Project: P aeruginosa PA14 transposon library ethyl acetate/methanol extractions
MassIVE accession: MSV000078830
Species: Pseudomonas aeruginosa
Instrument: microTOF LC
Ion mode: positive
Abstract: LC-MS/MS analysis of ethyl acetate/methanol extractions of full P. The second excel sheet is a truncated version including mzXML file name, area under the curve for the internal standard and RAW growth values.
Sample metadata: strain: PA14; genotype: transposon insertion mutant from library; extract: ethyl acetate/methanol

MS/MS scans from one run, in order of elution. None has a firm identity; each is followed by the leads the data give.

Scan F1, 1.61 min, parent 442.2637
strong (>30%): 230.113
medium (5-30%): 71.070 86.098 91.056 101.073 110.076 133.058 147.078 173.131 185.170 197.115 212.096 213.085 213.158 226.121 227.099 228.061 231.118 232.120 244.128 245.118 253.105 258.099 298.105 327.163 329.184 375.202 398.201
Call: C20H36N5O6+; most likely C20H35N5O6 as [M+H]+. No structure assigned. Confidence 0.89.
Peak assignments: 86.098 = C5H12N+; 91.056 = C7H7+; 101.073 = C4H9N2O+; 147.078 = C5H11N2O3+; 173.131 = C13H17+; 227.099 = C5H15N4O6+; 228.061 = C8H10N3O5+; 230.113 = C9H16N3O4+; 253.105 = C13H17O5+; 258.099 = C11H16NO6+; 298.105 = C12H16N3O6+; 327.163 = C14H23N4O5+; 375.202 = C19H27N4O4+ (CH9NO2 lost); 398.201 = C17H28N5O6+ (C3H8 lost)
Possible structures for C20H35N5O6 [M+H]+ (probability): CCC(C)C(N)C(=O)NC(C(=O)N1CCCC1C(=O)NC(CC(N)=O)C(=O)O)C(C)C (in silico), p=0.08; CC(C)CC(N)C(=O)NC(C(=O)N1CCCC1C(=O)NC(CC(N)=O)C(=O)O)C(C)C (in silico), p=0.04; not listed, p=0.88

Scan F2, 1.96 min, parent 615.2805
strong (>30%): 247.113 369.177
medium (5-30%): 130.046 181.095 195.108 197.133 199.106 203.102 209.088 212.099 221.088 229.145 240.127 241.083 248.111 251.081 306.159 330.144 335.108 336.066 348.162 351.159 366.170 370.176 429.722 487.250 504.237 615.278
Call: C26H43N6O9S+; most likely C26H42N6O9S as [M+H]+. No structure assigned. Class: Polypeptides. A better scan would help confirm this. Confidence 0.86.
Peak assignments: 195.108 = C5H15N4O4+; 197.133 = C15H17+; 209.088 = C5H13N4O5+; 615.278 = precursor
Possible structures for C26H42N6O9S [M+H]+ (probability): CSCCC(NC(=O)C1CCCN1C(=O)C(CCC(=O)O)NC(=O)C(CCCCN)NC(=O)C1CCC(=O)N1)C(=O)O (in silico), p=0.19; not listed, p=0.81

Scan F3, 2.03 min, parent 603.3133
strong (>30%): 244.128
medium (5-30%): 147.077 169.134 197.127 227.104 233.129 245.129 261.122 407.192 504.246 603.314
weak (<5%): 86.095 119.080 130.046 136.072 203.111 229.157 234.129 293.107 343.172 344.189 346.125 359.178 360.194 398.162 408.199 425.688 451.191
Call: Tentatively CC(C)C(N)C(=O)N1CCCC1C(=O)NC(Cc1ccc(O)cc1)C(=O)N1CCCC1C(=O)NC(CCC(N)=O)C(=O)O or a related isomer (C29H42N6O8, [M+H]+). Class: Polypeptides. A better scan would help confirm this. Confidence 0.55.
Peak assignments: 86.095 = C5H12N+; 136.072 = C3H10N3O3+; 147.077 = C5H11N2O3+; 169.134 = C9H17N2O+; 197.127 = C10H17N2O2+; 233.129 = C13H17N2O2+; 244.128 = C10H18N3O4+; 504.246 = C24H34N5O7+ (C5H9NO lost); 603.314 = precursor
Possible structures for C29H42N6O8 [M+H]+ (probability): CC(C)C(N)C(=O)N1CCCC1C(=O)NC(Cc1ccc(O)cc1)C(=O)N1CCCC1C(=O)NC(CCC(N)=O)C(=O)O, p=0.55; not listed, p=0.45

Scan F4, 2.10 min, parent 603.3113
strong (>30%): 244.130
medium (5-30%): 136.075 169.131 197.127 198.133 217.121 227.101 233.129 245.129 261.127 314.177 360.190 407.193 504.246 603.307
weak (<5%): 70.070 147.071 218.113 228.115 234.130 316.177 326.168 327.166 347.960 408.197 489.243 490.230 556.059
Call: Tentatively CC(C)C(N)C(=O)N1CCCC1C(=O)NC(Cc1ccc(O)cc1)C(=O)N1CCCC1C(=O)NC(CCC(N)=O)C(=O)O or a related isomer (C29H42N6O8, [M+H]+). A better scan would help confirm this. Confidence 0.59.
Peak assignments: 136.075 = C8H10NO+; 197.127 = C10H17N2O2+; 233.129 = C13H17N2O2+; 244.130 = C10H18N3O4+; 245.129 = C14H17N2O2+; 261.127 = C19H17O+; 504.246 = C24H34N5O7+ (C5H9NO lost); 603.307 = precursor
Possible structures for C29H42N6O8 [M+H]+ (probability): CC(C)C(N)C(=O)N1CCCC1C(=O)NC(Cc1ccc(O)cc1)C(=O)N1CCCC1C(=O)NC(CCC(N)=O)C(=O)O, p=0.59; not listed, p=0.41

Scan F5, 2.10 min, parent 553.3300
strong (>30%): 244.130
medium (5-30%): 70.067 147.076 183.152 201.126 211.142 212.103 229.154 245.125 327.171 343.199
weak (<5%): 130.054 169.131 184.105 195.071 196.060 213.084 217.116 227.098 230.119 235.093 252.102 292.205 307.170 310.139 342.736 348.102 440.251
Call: Tentatively CC(C)CC(N)C(=O)N1CCCC1C(=O)NC(C(=O)N1CCCC1C(=O)NC(CCC(N)=O)C(=O)O)C(C)C or a related isomer (C26H44N6O7, [M+H]+). Confidence 0.51.
Peak assignments: 147.076 = C5H11N2O3+; 212.103 = C9H14N3O3+; 213.084 = C4H13N4O6+; 229.154 = C11H21N2O3+; 230.119 = C14H16NO2+; 245.125 = C9H17N4O4+
Possible structures for C26H44N6O7 [M+H]+ (probability): CC(C)CC(N)C(=O)N1CCCC1C(=O)NC(C(=O)N1CCCC1C(=O)NC(CCC(N)=O)C(=O)O)C(C)C, p=0.43; CCC(C)C(N)C(=O)N1CCCC1C(=O)NC(C(=O)N1CCCC1C(=O)NC(CCC(N)=O)C(=O)O)C(C)C (in silico), p=0.07; not listed, p=0.50

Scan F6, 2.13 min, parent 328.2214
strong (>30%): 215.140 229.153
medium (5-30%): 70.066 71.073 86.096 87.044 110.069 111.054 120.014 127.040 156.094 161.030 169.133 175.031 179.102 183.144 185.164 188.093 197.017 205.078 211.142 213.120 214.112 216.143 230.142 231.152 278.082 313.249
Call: Best ion formula, uncertain: C16H30N3O4+. Confidence 0.58.
Peak assignments: 70.066 = C4H8N+; 86.096 = C5H12N+; 87.044 = C4H7O2+; 111.054 = C5H7N2O+; 127.040 = C6H7O3+; 169.133 = C9H17N2O+; 179.102 = C6H15N2O4+; 185.164 = C10H21N2O+; 188.093 = C8H14NO4+; 211.142 = C11H19N2O2+; 215.140 = C10H19N2O3+; 229.153 = C11H21N2O3+ (C5H9NO lost); 231.152 = C14H19N2O+ (C2H11NO3 lost)
Possible structures for C16H29N3O4 [M+H]+ (probability): Ile-Pro-Val, CCC(C)C(N)C(=O)N1CCCC1C(=O)NC(C(=O)O)C(C)C, p=0.21; CCC(C)C(NC(=O)C1CCCN1C(=O)C(N)C(C)C)C(=O)O, p=0.09; Diprotin B, CC(C)CC(NC(=O)C1CCCN1C(=O)C(N)C(C)C)C(=O)O, p=0.05; Leu-Pro-Val, CC(C)CC(N)C(=O)N1CCCC1C(=O)NC(C(=O)O)C(C)C, p=0.05; not listed, p=0.60

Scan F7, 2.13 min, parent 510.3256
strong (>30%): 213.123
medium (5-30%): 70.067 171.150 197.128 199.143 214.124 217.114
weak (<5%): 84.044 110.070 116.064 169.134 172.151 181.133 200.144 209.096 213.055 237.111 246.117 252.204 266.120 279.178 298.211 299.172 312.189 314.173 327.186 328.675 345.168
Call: Tentatively CC(C)C(N)C(=O)NC(C(=O)NC(C(=O)N1CCCC1C(=O)N1CCCC1C(=O)O)C(C)C)C(C)C or a related isomer (C25H43N5O6, [M+H]+). A better scan would help confirm this. Confidence 0.54.
Peak assignments: 70.067 = C4H8N+; 171.150 = C9H19N2O+; 197.128 = C10H17N2O2+; 199.143 = C10H19N2O2+; 213.123 = C10H17N2O3+; 266.120 = C17H16NO2+
Possible structures for C25H43N5O6 [M+H]+ (probability): CC(C)C(N)C(=O)NC(C(=O)NC(C(=O)N1CCCC1C(=O)N1CCCC1C(=O)O)C(C)C)C(C)C, p=0.54; not listed, p=0.46

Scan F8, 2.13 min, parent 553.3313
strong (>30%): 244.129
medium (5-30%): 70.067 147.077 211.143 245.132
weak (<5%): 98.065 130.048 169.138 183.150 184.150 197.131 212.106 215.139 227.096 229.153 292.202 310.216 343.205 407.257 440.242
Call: Tentatively CC(C)CC(N)C(=O)N1CCCC1C(=O)NC(C(=O)N1CCCC1C(=O)NC(CCC(N)=O)C(=O)O)C(C)C or a related isomer (C26H44N6O7, [M+H]+). Confidence 0.51.
Peak assignments: 147.077 = C5H11N2O3+; 183.150 = C10H19N2O+; 211.143 = C11H19N2O2+; 227.096 = C5H15N4O6+; 244.129 = C10H18N3O4+
Possible structures for C26H44N6O7 [M+H]+ (probability): CC(C)CC(N)C(=O)N1CCCC1C(=O)NC(C(=O)N1CCCC1C(=O)NC(CCC(N)=O)C(=O)O)C(C)C, p=0.51; CCC(C)C(N)C(=O)N1CCCC1C(=O)NC(C(=O)N1CCCC1C(=O)NC(CCC(N)=O)C(=O)O)C(C)C (in silico), p=0.07; not listed, p=0.42

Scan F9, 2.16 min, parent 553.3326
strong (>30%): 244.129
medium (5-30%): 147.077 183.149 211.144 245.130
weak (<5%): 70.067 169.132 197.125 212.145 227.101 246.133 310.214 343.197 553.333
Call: Tentatively CC(C)CC(N)C(=O)N1CCCC1C(=O)NC(C(=O)N1CCCC1C(=O)NC(CCC(N)=O)C(=O)O)C(C)C or a related isomer (C26H44N6O7, [M+H]+). Confidence 0.54.
Peak assignments: 70.067 = C4H8N+; 147.077 = C5H11N2O3+; 183.149 = C10H19N2O+; 211.144 = C11H19N2O2+; 244.129 = C10H18N3O4+; 553.333 = precursor
Possible structures for C26H44N6O7 [M+H]+ (probability): CC(C)CC(N)C(=O)N1CCCC1C(=O)NC(C(=O)N1CCCC1C(=O)NC(CCC(N)=O)C(=O)O)C(C)C, p=0.54; CCC(C)C(N)C(=O)N1CCCC1C(=O)NC(C(=O)N1CCCC1C(=O)NC(CCC(N)=O)C(=O)O)C(C)C (in silico), p=0.07; not listed, p=0.39

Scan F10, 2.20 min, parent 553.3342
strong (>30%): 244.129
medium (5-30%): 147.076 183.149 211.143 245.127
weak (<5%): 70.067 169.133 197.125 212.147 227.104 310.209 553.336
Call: Tentatively CC(C)CC(N)C(=O)N1CCCC1C(=O)NC(C(=O)N1CCCC1C(=O)NC(CCC(N)=O)C(=O)O)C(C)C or a related isomer (C26H44N6O7, [M+H]+). Confidence 0.54.
Peak assignments: 147.076 = C5H11N2O3+; 183.149 = C10H19N2O+; 244.129 = C10H18N3O4+; 245.127 = C14H17N2O2+; 553.336 = precursor
Possible structures for C26H44N6O7 [M+H]+ (probability): CC(C)CC(N)C(=O)N1CCCC1C(=O)NC(C(=O)N1CCCC1C(=O)NC(CCC(N)=O)C(=O)O)C(C)C, p=0.54; CCC(C)C(N)C(=O)N1CCCC1C(=O)NC(C(=O)N1CCCC1C(=O)NC(CCC(N)=O)C(=O)O)C(C)C (in silico), p=0.07; not listed, p=0.39

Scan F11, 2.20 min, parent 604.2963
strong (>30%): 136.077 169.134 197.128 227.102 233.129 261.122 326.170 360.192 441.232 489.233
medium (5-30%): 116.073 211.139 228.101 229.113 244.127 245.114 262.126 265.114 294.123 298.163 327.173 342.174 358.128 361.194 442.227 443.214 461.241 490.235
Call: Likely beta-casochemotide-1, CC(C)C(NC(=O)C1CCCN1C(=O)C(N)Cc1ccc(O)cc1)C(=O)NC(CCC(=O)O)C(=O)N1CCCC1C(=O)O or a close isomer (C29H41N5O9, [M+H]+). Class: Polypeptides. Confidence 0.72.
Peak assignments: 136.077 = C8H10NO+; 169.134 = C9H17N2O+; 197.128 = C10H17N2O2+; 211.139 = C6H19N4O4+; 227.102 = C10H15N2O4+; 228.101 = C14H14NO2+; 229.113 = C5H17N4O6+; 233.129 = C13H17N2O2+; 261.122 = C14H17N2O3+; 265.114 = C8H17N4O6+; 489.233 = C24H33N4O7+
Possible structures for C29H41N5O9 [M+H]+ (probability): beta-casochemotide-1, CC(C)C(NC(=O)C1CCCN1C(=O)C(N)Cc1ccc(O)cc1)C(=O)NC(CCC(=O)O)C(=O)N1CCCC1C(=O)O, p=0.72; not listed, p=0.28

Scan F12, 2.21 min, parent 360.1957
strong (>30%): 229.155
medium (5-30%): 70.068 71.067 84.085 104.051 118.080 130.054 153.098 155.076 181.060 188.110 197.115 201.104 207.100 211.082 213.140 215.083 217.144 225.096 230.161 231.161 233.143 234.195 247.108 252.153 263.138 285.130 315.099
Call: Best ion formula, uncertain: C16H30N3O4S+. A better scan would help confirm this. Confidence 0.71.
Peak assignments: 181.060 = C8H9N2O3+; 188.110 = C9H18NOS+; 201.104 = C9H17N2OS+; 207.100 = C12H15O3+; 215.083 = C9H15N2O2S+; 217.144 = C11H21O4+; 225.096 = C12H17O2S+; 229.155 = C11H21N2O3+; 234.195 = C14H24N3+; 252.153 = C13H22N3S+; 263.138 = C14H19N2O3+ (C2H11NOS lost)
Possible structures for C16H29N3O4S [M+H]+ (probability): Met-Pro-Ile, CCC(C)C(NC(=O)C1CCCN1C(=O)C(N)CCSC)C(=O)O, p=0.19; Met-Pro-Leu, CSCCC(N)C(=O)N1CCCC1C(=O)NC(CC(C)C)C(=O)O, p=0.10; CSCCC(N)C(=O)N1CCC(C(=O)NC(C(=O)O)C(C)C)CC1, p=0.03; not listed, p=0.68

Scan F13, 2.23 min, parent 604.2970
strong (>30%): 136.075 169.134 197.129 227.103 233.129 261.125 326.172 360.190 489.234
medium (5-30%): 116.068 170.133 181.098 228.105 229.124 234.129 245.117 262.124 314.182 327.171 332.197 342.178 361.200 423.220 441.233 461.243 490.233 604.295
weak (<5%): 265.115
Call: Likely beta-casochemotide-1, CC(C)C(NC(=O)C1CCCN1C(=O)C(N)Cc1ccc(O)cc1)C(=O)NC(CCC(=O)O)C(=O)N1CCCC1C(=O)O or a close isomer (C29H41N5O9, [M+H]+). Confidence 0.74.
Peak assignments: 136.075 = C8H10NO+; 169.134 = C9H17N2O+; 181.098 = C9H13N2O2+; 197.129 = C10H17N2O2+; 227.103 = C10H15N2O4+; 229.124 = C15H17O2+; 233.129 = C13H17N2O2+; 234.129 = C17H16N+; 245.117 = C15H17O3+; 262.124 = C18H16NO+; 265.115 = C8H17N4O6+; 489.234 = C24H33N4O7+; 604.295 = precursor
Possible structures for C29H41N5O9 [M+H]+ (probability): beta-casochemotide-1, CC(C)C(NC(=O)C1CCCN1C(=O)C(N)Cc1ccc(O)cc1)C(=O)NC(CCC(=O)O)C(=O)N1CCCC1C(=O)O, p=0.74; not listed, p=0.26

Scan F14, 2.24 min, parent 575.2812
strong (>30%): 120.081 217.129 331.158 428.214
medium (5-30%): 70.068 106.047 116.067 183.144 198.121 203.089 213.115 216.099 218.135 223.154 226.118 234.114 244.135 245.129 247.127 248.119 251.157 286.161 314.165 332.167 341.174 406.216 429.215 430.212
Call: Best ion formula, uncertain: C27H39N6O8+. Confidence 0.58.
Peak assignments: 120.081 = C8H10N+; 217.129 = C8H17N4O3+; 226.118 = C10H16N3O3+; 234.114 = C13H16NO3+; 244.135 = C15H18NO2+; 245.129 = C14H17N2O2+; 247.127 = C10H19N2O5+; 248.119 = C16H14N3+; 251.157 = C10H23N2O5+
Possible structures for C27H38N6O8 [M+H]+ (probability): NC(=O)CCC(NC(=O)C1CCCN1C(=O)C1CCCN1C(=O)C(N)Cc1ccccc1)C(=O)NC(CO)C(=O)O, p=0.38; not listed, p=0.62

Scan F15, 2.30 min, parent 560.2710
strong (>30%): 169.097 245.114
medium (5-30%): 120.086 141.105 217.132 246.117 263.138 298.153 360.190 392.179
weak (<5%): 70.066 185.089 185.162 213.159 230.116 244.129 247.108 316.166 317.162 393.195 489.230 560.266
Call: Likely CC(N)C(=O)N1CCCC1C(=O)NC(Cc1ccccc1)C(=O)N1CCCC1C(=O)NC(CCC(=O)O)C(=O)O or a close isomer (C27H37N5O8, [M+H]+). Class: Polypeptides. Confidence 0.75.
Peak assignments: 169.097 = C8H13N2O2+; 245.114 = C10H17N2O5+; 560.266 = precursor
Possible structures for C27H37N5O8 [M+H]+ (probability): CC(N)C(=O)N1CCCC1C(=O)NC(Cc1ccccc1)C(=O)N1CCCC1C(=O)NC(CCC(=O)O)C(=O)O, p=0.75; not listed, p=0.25

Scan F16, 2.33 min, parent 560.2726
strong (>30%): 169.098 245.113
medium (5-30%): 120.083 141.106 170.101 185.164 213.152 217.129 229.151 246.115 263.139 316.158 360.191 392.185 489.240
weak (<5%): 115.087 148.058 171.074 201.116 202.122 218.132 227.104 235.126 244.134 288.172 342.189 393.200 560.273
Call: Likely CC(N)C(=O)N1CCCC1C(=O)NC(Cc1ccccc1)C(=O)N1CCCC1C(=O)NC(CCC(=O)O)C(=O)O or a close isomer (C27H37N5O8, [M+H]+). Confidence 0.74.
Peak assignments: 120.083 = C8H10N+; 169.098 = C8H13N2O2+; 185.164 = C10H21N2O+; 217.129 = C8H17N4O3+; 245.113 = C10H17N2O5+; 263.139 = C14H19N2O3+; 489.240 = C24H33N4O7+ (C3H5NO lost); 560.273 = precursor
Possible structures for C27H37N5O8 [M+H]+ (probability): CC(N)C(=O)N1CCCC1C(=O)NC(Cc1ccccc1)C(=O)N1CCCC1C(=O)NC(CCC(=O)O)C(=O)O, p=0.74; not listed, p=0.26

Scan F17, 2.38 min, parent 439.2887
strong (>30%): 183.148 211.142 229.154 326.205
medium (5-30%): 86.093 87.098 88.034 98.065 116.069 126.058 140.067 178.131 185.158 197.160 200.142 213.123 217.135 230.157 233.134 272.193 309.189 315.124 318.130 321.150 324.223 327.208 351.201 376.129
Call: C22H39N4O5+; most likely C22H38N4O5 as [M+H]+. No structure assigned. A better scan would help confirm this. Confidence 0.73.
Peak assignments: 183.148 = C10H19N2O+; 200.142 = C14H18N+; 213.123 = C10H17N2O3+; 217.135 = C13H17N2O+; 229.154 = C11H21N2O3+; 233.134 = C18H17+; 309.189 = C15H25N4O3+; 326.205 = C16H28N3O4+; 351.201 = C17H27N4O4+ (C5H12O lost)
Possible structures for C22H38N4O5 [M+H]+ (probability): CCC(C)C(N)C(=O)N1CCCC1C(=O)NC(CC(C)C)C(=O)N1CCCC1C(=O)O (in silico), p=0.05; CC(C)CC(N)C(=O)N1CCCC1C(=O)NC(CC(C)C)C(=O)N1CCCC1C(=O)O (in silico), p=0.04; CCC(C)C(NC(=O)C1CCCN1C(=O)C(N)CC(C)C)C(=O)N1CCCC1C(=O)O (in silico), p=0.03; not listed, p=0.88

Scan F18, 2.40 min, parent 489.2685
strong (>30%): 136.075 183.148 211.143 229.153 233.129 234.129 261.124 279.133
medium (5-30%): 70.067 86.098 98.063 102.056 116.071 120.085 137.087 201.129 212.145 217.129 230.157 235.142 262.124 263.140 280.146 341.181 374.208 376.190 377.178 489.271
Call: Tentatively CC(C)CC(N)C(=O)N1CCCC1C(=O)NC(Cc1ccc(O)cc1)C(=O)N1CCCC1C(=O)O or a related isomer (C25H36N4O6, [M+H]+). Class: Polypeptides. Confidence 0.52.
Peak assignments: 70.067 = C4H8N+; 102.056 = C4H8NO2+; 116.071 = C5H10NO2+; 136.075 = C8H10NO+; 183.148 = C10H19N2O+; 201.129 = C14H17O+; 211.143 = C11H19N2O2+; 217.129 = C8H17N4O3+; 229.153 = C11H21N2O3+; 233.129 = C13H17N2O2+; 234.129 = C17H16N+; 261.124 = C14H17N2O3+; 262.124 = C18H16NO+; 280.146 = C17H18N3O+; 341.181 = C15H25N4O5+; 374.208 = C20H28N3O4+; 489.271 = precursor
Possible structures for C25H36N4O6 [M+H]+ (probability): CC(C)CC(N)C(=O)N1CCCC1C(=O)NC(Cc1ccc(O)cc1)C(=O)N1CCCC1C(=O)O, p=0.34; CCC(C)C(N)C(=O)N1CCCC1C(=O)NC(Cc1ccc(O)cc1)C(=O)N1CCCC1C(=O)O (in silico), p=0.06; not listed, p=0.60

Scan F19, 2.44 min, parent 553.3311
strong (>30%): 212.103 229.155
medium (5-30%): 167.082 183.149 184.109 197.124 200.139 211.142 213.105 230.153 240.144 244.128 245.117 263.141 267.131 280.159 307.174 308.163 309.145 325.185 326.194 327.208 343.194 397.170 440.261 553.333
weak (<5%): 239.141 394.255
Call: C26H45N6O7+; most likely C26H44N6O7 as [M+H]+. No structure assigned. A better scan would help confirm this. Confidence 0.71.
Peak assignments: 167.082 = C8H11N2O2+; 183.149 = C10H19N2O+; 197.124 = C5H17N4O4+; 200.139 = C9H18N3O2+; 212.103 = C9H14N3O3+; 229.155 = C11H21N2O3+; 230.153 = C15H20NO+; 244.128 = C10H18N3O4+; 308.163 = C15H22N3O4+; 309.145 = C15H21N2O5+; 397.170 = C17H25N4O7+; 553.333 = precursor
Possible structures for C26H44N6O7 [M+H]+ (probability): CC(C)CC(N)C(=O)N1CCCC1C(=O)NC(C(=O)N1CCCC1C(=O)NC(CCC(N)=O)C(=O)O)C(C)C, p=0.30; CCC(C)C(N)C(=O)N1CCCC1C(=O)NC(C(=O)N1CCCC1C(=O)NC(CCC(N)=O)C(=O)O)C(C)C (in silico), p=0.04; not listed, p=0.66
